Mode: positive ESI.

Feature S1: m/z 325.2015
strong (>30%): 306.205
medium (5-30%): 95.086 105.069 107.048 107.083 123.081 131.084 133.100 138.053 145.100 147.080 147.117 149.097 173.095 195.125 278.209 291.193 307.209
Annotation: Best ion formula, uncertain: C18H29O5+. This scan alone may not settle the call. Observed at 4.4 min.

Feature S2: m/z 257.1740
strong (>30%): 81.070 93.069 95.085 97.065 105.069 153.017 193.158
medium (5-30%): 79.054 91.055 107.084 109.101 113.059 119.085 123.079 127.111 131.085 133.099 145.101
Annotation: Precursor loses CH2O2 + H2O to 193.158. C14H25O4+; most likely C14H24O4 as [M+H]+. No structure assigned. Estimated probability 0.88. Observed at 4.2 min.

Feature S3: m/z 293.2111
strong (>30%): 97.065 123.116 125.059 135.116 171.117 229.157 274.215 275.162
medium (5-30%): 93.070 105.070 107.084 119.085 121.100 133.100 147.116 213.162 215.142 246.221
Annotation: By mass alone: 147.116 C11H15+, 135.116 C10H15+, 125.059 C7H9O2+, 123.116 C9H15+, 121.100 C9H13+, 119.085 C9H11+, 107.084 C8H11+, 97.065 C6H9O+. No formula scored well. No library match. Observed at 4.4 min.

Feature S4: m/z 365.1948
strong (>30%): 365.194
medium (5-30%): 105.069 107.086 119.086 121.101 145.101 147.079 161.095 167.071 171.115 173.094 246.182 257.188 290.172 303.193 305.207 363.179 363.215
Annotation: C20H29O6+; most likely C20H28O6 as [M+H]+. No structure assigned. Estimated probability 0.83. Observed at 4.4 min.

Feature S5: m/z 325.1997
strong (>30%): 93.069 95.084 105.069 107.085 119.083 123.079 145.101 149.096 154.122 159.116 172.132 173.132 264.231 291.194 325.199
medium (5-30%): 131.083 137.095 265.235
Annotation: Best ion formula, uncertain: C18H29O5+. Observed at 4.6 min.

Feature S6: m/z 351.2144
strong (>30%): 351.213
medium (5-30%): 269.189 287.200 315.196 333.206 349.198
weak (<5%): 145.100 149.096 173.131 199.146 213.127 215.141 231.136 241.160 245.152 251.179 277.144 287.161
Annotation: Best ion formula, uncertain: C20H31O5+. This scan alone may not settle the call. Estimated probability 0.76. Observed at 4.4 min.

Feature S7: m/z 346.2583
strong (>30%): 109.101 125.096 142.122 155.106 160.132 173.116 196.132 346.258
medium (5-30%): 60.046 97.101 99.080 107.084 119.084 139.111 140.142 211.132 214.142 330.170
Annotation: C18H36NO5+; most likely C18H35NO5 as [M+H]+. No structure assigned. Estimated probability 0.83. Observed at 4.2 min.

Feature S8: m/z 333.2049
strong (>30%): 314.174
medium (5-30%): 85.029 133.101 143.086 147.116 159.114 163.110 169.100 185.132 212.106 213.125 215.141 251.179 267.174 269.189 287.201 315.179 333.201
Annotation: Precursor loses CH2O2 + H2O to 269.189. C20H29O4+; most likely C20H28O4 as [M+H]+. No structure assigned. Much of the strong signal is not assigned to this ion. Observed at 4.4 min.

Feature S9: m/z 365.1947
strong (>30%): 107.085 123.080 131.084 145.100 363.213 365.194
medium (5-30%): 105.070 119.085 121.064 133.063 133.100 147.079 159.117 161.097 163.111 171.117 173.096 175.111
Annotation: C20H29O6+; most likely C20H28O6 as [M+H]+. No structure assigned. Estimated probability 0.76. Observed at 4.5 min.

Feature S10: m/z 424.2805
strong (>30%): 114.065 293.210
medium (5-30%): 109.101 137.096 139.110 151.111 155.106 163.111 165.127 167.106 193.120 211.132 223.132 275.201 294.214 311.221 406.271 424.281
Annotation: By mass alone: 165.127 C11H17O+, 163.111 C11H15O+, 151.111 C10H15O+, 137.096 C9H13O+, 114.065 C4H8N3O+, 109.101 C8H13+. Formula candidates: C22H38N3O5+ (87% of fragment height). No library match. Observed at 4.5 min.

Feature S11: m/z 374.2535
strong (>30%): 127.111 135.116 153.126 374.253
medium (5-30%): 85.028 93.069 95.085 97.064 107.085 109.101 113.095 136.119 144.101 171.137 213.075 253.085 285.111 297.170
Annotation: C19H36NO6+; most likely C19H35NO6 as [M+H]+. No structure assigned. Estimated probability 0.78. Observed at 4.0 min.
Candidates for C19H35NO6 [M+H]+, with the chance of each: CCCCCC(O)C1CCC(CC(=O)OC(CC(=O)[O-])C[N+](C)(C)C)O1 (in silico), p=0.12 | other, p=0.88

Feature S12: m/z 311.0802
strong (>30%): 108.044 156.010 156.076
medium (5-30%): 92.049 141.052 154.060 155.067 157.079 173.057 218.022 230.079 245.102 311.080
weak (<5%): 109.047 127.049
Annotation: Likely Sulfadimethoxine, COc1cc(NS(=O)(=O)c2ccc(N)cc2)nc(OC)n1 (C12H14N4O4S, [M+H]+). Estimated probability 0.79. Observed at 4.0 min.
Candidates for C12H14N4O4S [M+H]+, with the chance of each: Sulfadimethoxine, COc1cc(NS(=O)(=O)c2ccc(N)cc2)nc(OC)n1, p=0.79 | sulphamoprine, COc1cc(OC)nc(NS(=O)(=O)c2ccc(N)cc2)n1, p=0.09 | Sulfadoxine, COc1ncnc(NS(=O)(=O)c2ccc(N)cc2)c1OC, p=0.05 | other, p=0.07

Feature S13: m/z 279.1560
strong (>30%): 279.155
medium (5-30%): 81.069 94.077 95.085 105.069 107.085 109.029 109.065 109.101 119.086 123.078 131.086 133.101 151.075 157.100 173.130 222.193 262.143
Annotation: Best ion formula, uncertain: C14H24NaO4+. Estimated probability 0.56. Observed at 4.5 min.

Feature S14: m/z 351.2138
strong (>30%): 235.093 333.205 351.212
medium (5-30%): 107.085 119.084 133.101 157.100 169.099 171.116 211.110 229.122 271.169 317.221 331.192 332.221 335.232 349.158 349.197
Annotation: By mass alone: 171.116 C13H15+, 157.100 C12H13+, 107.085 C8H11+. No formula scored well. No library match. Observed at 4.0 min.

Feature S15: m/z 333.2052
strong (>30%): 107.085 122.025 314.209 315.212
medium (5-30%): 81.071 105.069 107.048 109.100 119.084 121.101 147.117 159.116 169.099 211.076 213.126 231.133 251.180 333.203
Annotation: Composition C20H29O4+; not identified further. Estimated probability 0.98. Observed at 4.2 min.

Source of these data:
Organism: Mus musculus
MS platform: maXis
Preparation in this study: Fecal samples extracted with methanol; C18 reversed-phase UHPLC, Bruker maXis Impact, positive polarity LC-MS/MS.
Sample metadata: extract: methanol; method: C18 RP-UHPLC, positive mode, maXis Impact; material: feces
Title: SEED Mouse Fecal
Keywords: mouse, fecal, SEED
